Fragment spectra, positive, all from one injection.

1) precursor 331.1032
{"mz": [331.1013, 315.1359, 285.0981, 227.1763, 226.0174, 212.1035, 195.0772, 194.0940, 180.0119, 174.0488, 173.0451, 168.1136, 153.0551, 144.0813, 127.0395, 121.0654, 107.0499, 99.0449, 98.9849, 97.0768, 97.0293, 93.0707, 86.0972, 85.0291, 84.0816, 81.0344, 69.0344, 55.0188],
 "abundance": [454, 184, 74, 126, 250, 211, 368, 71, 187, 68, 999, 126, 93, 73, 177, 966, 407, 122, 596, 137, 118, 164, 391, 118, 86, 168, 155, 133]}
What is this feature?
Fragments with one fitting formula: 173.0451 C7H9O5+, 168.1136 C8H14N3O+, 153.0551 C8H9O3+, 144.0813 C10H10N+, 127.0395 C6H7O3+, 121.0654 C8H9O+, 107.0499 C7H7O+, 99.0449 C5H7O2+, 97.0768 C5H9N2+, 97.0293 C5H5O2+, 93.0707 C7H9+, 86.0972 C5H12N+, 85.0291 C4H5O2+, 84.0816 C5H10N+. RT 340 s.

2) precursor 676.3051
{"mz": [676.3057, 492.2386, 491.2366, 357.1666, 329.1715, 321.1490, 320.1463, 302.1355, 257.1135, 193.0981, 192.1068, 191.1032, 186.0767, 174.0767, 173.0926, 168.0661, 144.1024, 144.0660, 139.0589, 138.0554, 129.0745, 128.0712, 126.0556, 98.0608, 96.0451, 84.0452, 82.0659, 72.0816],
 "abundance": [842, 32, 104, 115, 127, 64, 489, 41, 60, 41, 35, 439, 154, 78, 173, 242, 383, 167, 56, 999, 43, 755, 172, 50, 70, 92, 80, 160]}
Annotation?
Likely formula C28H45N5O14 ([M+H]+, ion C28H46N5O14+). RT 340 s.
Annotated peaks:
  m/z 676.3057 C28H46N5O14+ precursor
  m/z 329.1715 C15H25N2O6+
  m/z 320.1463 C12H22N3O7+
  m/z 302.1355 C12H20N3O6+
  m/z 193.0981 C10H13N2O2+
  m/z 191.1032 C7H15N2O4+
  m/z 186.0767 C8H12NO4+
  m/z 174.0767 C7H12NO4+
  m/z 173.0926 C7H13N2O3+
  m/z 168.0661 C8H10NO3+
  m/z 144.1024 C7H14NO2+
  m/z 144.0660 C6H10NO3+
  m/z 138.0554 C7H8NO2+
  m/z 128.0712 C6H10NO2+
  m/z 126.0556 C6H8NO2+
  m/z 98.0608 C5H8NO+
  m/z 96.0451 C5H6NO+
  m/z 84.0452 C4H6NO+
  m/z 82.0659 C5H8N+
  m/z 72.0816 C4H10N+
Chance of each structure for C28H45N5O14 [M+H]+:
  CC(=O)NC1C2OCC(O2)C(O)C1OC(C)C(=O)NC(C(=O)NC(CCC(=O)NC(CCCC(N)C(=O)O)C(=O)O)C(=O)O)C(C)C (in silico) 0.12
  not listed 0.88

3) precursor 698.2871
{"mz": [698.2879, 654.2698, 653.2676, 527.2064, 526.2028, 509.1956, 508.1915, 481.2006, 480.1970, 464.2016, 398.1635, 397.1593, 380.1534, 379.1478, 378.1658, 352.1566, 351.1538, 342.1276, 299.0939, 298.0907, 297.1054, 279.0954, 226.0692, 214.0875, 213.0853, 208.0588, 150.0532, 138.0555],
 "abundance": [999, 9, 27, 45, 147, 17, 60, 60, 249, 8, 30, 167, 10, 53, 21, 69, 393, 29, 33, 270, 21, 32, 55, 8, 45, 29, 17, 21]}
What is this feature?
Best ion formula, uncertain: C28H45N5NaO14+. This ion alone may not settle the call. RT 340 s.
Annotated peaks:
  m/z 698.2879 C28H45N5NaO14+ precursor
  m/z 653.2676 C27H42N4NaO13+ loss of CH3NO
  m/z 378.1658 C16H25N3NaO6+
  m/z 298.0907 C11H17NNaO7+
  m/z 297.1054 C8H17N4O8+
  m/z 279.0954 C8H15N4O7+
  m/z 226.0692 C8H13NNaO5+
  m/z 213.0853 C7H14N2NaO4+
  m/z 208.0588 C8H11NNaO4+
  m/z 150.0532 C6H9NNaO2+
  m/z 138.0555 C7H8NO2+

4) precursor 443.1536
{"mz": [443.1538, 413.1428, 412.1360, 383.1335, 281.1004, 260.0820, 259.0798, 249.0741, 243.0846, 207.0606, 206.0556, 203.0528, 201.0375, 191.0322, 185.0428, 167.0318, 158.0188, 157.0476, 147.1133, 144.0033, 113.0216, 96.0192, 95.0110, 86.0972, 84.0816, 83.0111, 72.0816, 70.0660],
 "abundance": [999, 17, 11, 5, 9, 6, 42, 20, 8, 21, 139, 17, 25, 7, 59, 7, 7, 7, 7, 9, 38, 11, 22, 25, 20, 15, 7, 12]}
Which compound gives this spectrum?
Fragments with one fitting formula: 147.1133 C6H15N2O2+, 86.0972 C5H12N+, 84.0816 C5H10N+. RT 341 s.

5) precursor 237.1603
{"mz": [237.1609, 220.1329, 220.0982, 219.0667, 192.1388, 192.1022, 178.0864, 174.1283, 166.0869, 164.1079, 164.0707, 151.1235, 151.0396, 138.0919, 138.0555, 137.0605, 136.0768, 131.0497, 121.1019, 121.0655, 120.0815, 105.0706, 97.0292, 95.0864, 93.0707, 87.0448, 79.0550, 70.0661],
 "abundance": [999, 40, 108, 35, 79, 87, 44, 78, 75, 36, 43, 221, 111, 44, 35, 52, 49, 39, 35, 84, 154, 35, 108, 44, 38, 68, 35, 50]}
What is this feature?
Best ion formula, uncertain: C13H21N2O2+. RT 341 s.
Annotated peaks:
  m/z 237.1609 C13H21N2O2+ precursor
  m/z 192.1388 C12H18NO+ loss of CH3NO
  m/z 192.1022 C11H14NO2+ loss of C2H7N
  m/z 178.0864 C10H12NO2+ loss of C3H9N
  m/z 174.1283 C12H16N+ loss of CH5NO2
  m/z 166.0869 C9H12NO2+ loss of C4H9N
  m/z 164.1079 C10H14NO+ loss of C3H7NO
  m/z 164.0707 C9H10NO2+ loss of C4H11N
  m/z 151.1235 C9H15N2+ loss of C4H6O2
  m/z 138.0919 C8H12NO+ loss of C5H9NO
  m/z 138.0555 C7H8NO2+ loss of C6H13N
  m/z 137.0605 C8H9O2+ loss of C5H12N2
  m/z 136.0768 C8H10NO+ loss of C5H11NO
  m/z 121.1019 C9H13+ loss of C4H8N2O2
  m/z 121.0655 C8H9O+ loss of C5H12N2O
  m/z 120.0815 C8H10N+ loss of C5H11NO2
  m/z 105.0706 C8H9+ loss of C5H12N2O2
  m/z 97.0292 C5H5O2+ loss of C8H16N2
  m/z 95.0864 C7H11+ loss of C6H10N2O2
  m/z 93.0707 C7H9+ loss of C6H12N2O2
  m/z 87.0448 C4H7O2+ loss of C9H14N2
  m/z 79.0550 C6H7+ loss of C7H14N2O2
  m/z 70.0661 C4H8N+ loss of C9H13NO2

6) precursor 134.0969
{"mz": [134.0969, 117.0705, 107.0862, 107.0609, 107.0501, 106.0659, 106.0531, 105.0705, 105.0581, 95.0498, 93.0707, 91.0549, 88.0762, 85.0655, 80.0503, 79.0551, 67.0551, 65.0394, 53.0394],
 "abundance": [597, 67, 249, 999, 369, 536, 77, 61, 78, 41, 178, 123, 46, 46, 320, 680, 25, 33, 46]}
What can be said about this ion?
Composition C9H12N+; not identified further. RT 341 s.
Annotated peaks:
  m/z 134.0969 C9H12N+ precursor
  m/z 117.0705 C9H9+ loss of NH3
  m/z 107.0862 C8H11+ loss of HCN
  m/z 106.0659 C7H8N+ loss of C2H4
  m/z 105.0705 C8H9+ loss of CH3N
  m/z 93.0707 C7H9+ loss of C2H3N
  m/z 91.0549 C7H7+ loss of C2H5N
  m/z 80.0503 C5H6N+ loss of C4H6
  m/z 79.0551 C6H7+ loss of C3H5N
  m/z 53.0394 C4H5+ loss of C5H7N

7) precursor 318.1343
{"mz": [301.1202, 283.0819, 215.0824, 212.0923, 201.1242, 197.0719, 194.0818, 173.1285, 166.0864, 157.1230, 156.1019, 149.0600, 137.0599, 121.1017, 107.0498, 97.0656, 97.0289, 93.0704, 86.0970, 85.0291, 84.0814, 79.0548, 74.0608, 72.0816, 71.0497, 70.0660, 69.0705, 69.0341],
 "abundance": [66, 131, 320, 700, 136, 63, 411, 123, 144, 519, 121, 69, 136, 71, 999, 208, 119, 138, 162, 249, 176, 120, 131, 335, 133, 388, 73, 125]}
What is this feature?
Best ion formula, uncertain: C17H20NO5+. RT 342 s.
Annotated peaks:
  m/z 212.0923 C10H14NO4+ loss of C7H6O
  m/z 194.0818 C10H12NO3+ loss of C7H8O2
  m/z 166.0864 C9H12NO2+ loss of C8H8O3
  m/z 156.1019 C8H14NO2+ loss of C9H6O3
  m/z 149.0600 C9H9O2+ loss of C8H11NO3
  m/z 137.0599 C8H9O2+ loss of C9H11NO3
  m/z 121.1017 C9H13+ loss of C8H7NO5
  m/z 107.0498 C7H7O+
  m/z 97.0656 C6H9O+
  m/z 97.0289 C5H5O2+
  m/z 93.0704 C7H9+
  m/z 86.0970 C5H12N+
  m/z 85.0291 C4H5O2+
  m/z 84.0814 C5H10N+
  m/z 79.0548 C6H7+
  m/z 74.0608 C3H8NO+
  m/z 72.0816 C4H10N+
  m/z 71.0497 C4H7O+
  m/z 70.0660 C4H8N+
  m/z 69.0705 C5H9+
  m/z 69.0341 C4H5O+

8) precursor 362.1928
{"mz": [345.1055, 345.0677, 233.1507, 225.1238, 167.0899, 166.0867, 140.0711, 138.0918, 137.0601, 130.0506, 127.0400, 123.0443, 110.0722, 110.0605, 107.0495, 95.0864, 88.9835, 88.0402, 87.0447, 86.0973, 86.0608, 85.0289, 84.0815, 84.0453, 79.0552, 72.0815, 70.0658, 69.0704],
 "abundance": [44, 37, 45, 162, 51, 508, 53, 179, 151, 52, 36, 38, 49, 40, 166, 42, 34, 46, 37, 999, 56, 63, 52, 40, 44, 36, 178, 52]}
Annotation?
Best ion formula, uncertain: C15H28N3O7+. This spectrum alone may not be enough to confirm it. RT 342 s.
Annotated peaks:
  m/z 233.1507 C10H21N2O4+ loss of C5H7NO3
  m/z 225.1238 C11H17N2O3+ loss of C4H11NO4
  m/z 166.0867 C9H12NO2+ loss of C6H16N2O5
  m/z 140.0711 C7H10NO2+
  m/z 138.0918 C8H12NO+
  m/z 137.0601 C8H9O2+
  m/z 130.0506 C5H8NO3+
  m/z 110.0722 C5H8N3+
  m/z 107.0495 C7H7O+
  m/z 95.0864 C7H11+
  m/z 88.0402 C3H6NO2+
  m/z 86.0973 C5H12N+
  m/z 86.0608 C4H8NO+
  m/z 85.0289 C4H5O2+
  m/z 84.0815 C5H10N+
  m/z 79.0552 C6H7+
  m/z 70.0658 C4H8N+
  m/z 69.0704 C5H9+
Chance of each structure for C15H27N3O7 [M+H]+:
  Ile-Glu-Thr, CCC(C)C(N)C(=O)NC(CCC(=O)O)C(=O)NC(C(=O)O)C(C)O 0.27
  Leu-Glu-Thr, CC(C)CC(N)C(=O)NC(CCC(=O)O)C(=O)NC(C(=O)O)C(C)O 0.04
  not listed 0.69

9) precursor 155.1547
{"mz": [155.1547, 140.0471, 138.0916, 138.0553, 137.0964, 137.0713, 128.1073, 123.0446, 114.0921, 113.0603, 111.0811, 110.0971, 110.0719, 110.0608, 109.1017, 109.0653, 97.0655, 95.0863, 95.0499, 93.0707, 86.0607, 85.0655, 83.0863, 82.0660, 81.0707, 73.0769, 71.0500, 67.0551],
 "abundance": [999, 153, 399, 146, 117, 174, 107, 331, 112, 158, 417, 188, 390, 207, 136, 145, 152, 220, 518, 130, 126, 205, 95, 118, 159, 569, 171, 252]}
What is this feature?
Best ion formula, uncertain: C9H19N2+. This spectrum alone may not be enough to confirm it. Some main peaks are unassigned, so the spectrum may be mixed. RT 342 s.

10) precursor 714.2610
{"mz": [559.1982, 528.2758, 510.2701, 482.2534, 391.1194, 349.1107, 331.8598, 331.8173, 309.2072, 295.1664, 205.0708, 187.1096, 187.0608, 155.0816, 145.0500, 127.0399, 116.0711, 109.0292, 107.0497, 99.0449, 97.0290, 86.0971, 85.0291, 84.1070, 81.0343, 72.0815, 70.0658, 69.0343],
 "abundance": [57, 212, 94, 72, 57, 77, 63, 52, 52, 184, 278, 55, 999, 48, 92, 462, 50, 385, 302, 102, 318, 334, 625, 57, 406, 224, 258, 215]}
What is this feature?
Best ion formula, uncertain: C28H45KN5O14+. This ion alone may not settle the call. RT 343 s.
Annotated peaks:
  m/z 295.1664 C15H23N2O4+
  m/z 187.1096 C8H15N2O3+
  m/z 155.0816 C7H11N2O2+
  m/z 127.0399 C6H7O3+
  m/z 116.0711 C5H10NO2+
  m/z 109.0292 C6H5O2+
  m/z 107.0497 C7H7O+
  m/z 99.0449 C5H7O2+
  m/z 97.0290 C5H5O2+
  m/z 86.0971 C5H12N+
  m/z 85.0291 C4H5O2+
  m/z 81.0343 C5H5O+
  m/z 72.0815 C4H10N+
  m/z 70.0658 C4H8N+
  m/z 69.0343 C4H5O+

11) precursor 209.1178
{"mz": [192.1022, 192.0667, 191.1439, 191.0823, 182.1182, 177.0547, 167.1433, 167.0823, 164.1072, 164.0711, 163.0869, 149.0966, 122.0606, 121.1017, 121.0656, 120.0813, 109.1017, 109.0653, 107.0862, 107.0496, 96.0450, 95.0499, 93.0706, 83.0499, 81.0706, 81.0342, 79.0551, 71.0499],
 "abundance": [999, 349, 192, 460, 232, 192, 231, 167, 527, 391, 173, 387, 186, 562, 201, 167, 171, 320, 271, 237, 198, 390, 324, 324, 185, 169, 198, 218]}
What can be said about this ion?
Losses from the precursor: C2H4O2 to 149.0966. Fragments with one fitting formula: 167.0823 C8H11N2O2+, 163.0869 C9H11N2O+, 149.0966 C10H13O+, 121.1017 C9H13+, 121.0656 C8H9O+, 109.1017 C8H13+, 109.0653 C7H9O+, 107.0862 C8H11+, 107.0496 C7H7O+, 95.0499 C6H7O+, 93.0706 C7H9+, 83.0499 C5H7O+, 81.0706 C6H9+, 81.0342 C5H5O+, 79.0551 C6H7+, 71.0499 C4H7O+. RT 343 s.

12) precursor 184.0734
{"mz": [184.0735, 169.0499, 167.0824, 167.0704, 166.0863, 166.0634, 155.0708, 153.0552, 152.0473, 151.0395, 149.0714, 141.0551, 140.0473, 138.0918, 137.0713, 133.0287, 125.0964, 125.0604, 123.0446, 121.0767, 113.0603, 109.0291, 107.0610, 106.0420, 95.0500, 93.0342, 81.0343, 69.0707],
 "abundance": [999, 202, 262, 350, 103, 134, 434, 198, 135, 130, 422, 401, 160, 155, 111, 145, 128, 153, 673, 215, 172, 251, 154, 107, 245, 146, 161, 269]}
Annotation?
Losses from the precursor: H2O to 166.0634, CH4O to 152.0473. Fragments with one fitting formula: 155.0708 C8H11O3+, 153.0552 C8H9O3+, 141.0551 C7H9O3+, 137.0713 C7H9N2O+, 125.0604 C7H9O2+, 123.0446 C7H7O2+, 121.0767 C7H9N2+, 113.0603 C6H9O2+, 109.0291 C6H5O2+, 107.0610 C6H7N2+, 95.0500 C6H7O+, 93.0342 C6H5O+, 81.0343 C5H5O+. RT 343 s.

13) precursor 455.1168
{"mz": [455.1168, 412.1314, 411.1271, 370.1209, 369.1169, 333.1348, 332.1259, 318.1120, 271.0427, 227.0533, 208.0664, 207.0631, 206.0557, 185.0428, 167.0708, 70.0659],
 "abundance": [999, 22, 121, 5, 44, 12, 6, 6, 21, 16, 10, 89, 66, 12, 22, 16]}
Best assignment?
Losses from the precursor: CO2 to 411.1271, C3H2O3 to 369.1169. Fragments with one fitting formula: 70.0659 C4H8N+. RT 344 s.

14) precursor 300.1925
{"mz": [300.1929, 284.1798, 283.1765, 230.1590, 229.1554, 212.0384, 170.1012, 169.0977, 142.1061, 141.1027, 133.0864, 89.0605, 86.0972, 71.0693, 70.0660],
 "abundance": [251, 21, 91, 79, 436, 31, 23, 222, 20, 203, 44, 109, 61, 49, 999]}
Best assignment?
[M+H]+ of C14H25N3O4; a weak lead is Ala-Pro-Ile, CCC(C)C(NC(=O)C1CCCN1C(=O)C(C)N)C(=O)O or something close to it. RT 344 s.
Annotated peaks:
  m/z 300.1929 C14H26N3O4+ precursor
  m/z 229.1554 C11H21N2O3+ loss of C3H5NO
  m/z 169.0977 C8H13N2O2+ loss of C6H13NO2
  m/z 141.1027 C7H13N2O+ loss of C7H13NO3
  m/z 86.0972 C5H12N+
  m/z 70.0660 C4H8N+
Chance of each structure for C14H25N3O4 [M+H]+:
  Ala-Pro-Ile, CCC(C)C(NC(=O)C1CCCN1C(=O)C(C)N)C(=O)O 0.48
  Ala-Pro-Leu, CC(C)CC(NC(=O)C1CCCN1C(=O)C(C)N)C(=O)O 0.12
  not listed 0.40

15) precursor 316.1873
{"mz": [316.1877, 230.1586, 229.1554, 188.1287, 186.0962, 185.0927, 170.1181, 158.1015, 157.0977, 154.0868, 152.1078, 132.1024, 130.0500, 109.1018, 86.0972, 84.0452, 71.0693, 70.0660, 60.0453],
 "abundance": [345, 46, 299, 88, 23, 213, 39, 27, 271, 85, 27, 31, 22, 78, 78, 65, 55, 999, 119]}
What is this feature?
[M+H]+ of C14H25N3O5; a weak lead is Ser-Pro-Ile, CCC(C)C(NC(=O)C1CCCN1C(=O)C(N)CO)C(=O)O or something close to it. RT 344 s.
Annotated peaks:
  m/z 316.1877 C14H26N3O5+ precursor
  m/z 229.1554 C11H21N2O3+ loss of C3H5NO2
  m/z 188.1287 C9H18NO3+ loss of C5H8N2O2
  m/z 185.0927 C8H13N2O3+ loss of C6H13NO2
  m/z 157.0977 C7H13N2O2+ loss of C7H13NO3
  m/z 154.0868 C8H12NO2+ loss of C6H14N2O3
  m/z 109.1018 C8H13+
  m/z 86.0972 C5H12N+
  m/z 84.0452 C4H6NO+
  m/z 70.0660 C4H8N+
  m/z 60.0453 C2H6NO+
Chance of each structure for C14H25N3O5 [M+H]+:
  Ser-Pro-Ile, CCC(C)C(NC(=O)C1CCCN1C(=O)C(N)CO)C(=O)O 0.54
  Ser-Pro-Leu, CC(C)CC(NC(=O)C1CCCN1C(=O)C(N)CO)C(=O)O 0.10
  not listed 0.36

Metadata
Sample origin: Cyrtopodium glutiniferum
Acquired on: Q Exactive Plus
Preparation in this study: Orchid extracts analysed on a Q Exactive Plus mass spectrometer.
Study design: Extracts of the orchid Cyrtopodium glutiniferum from the Brazilian Atlantic Forest were profiled by LC-MS for bioprospecting of potentially therapeutic compounds. Runs come from two sample groups, each with three samples injected in triplicate.
Data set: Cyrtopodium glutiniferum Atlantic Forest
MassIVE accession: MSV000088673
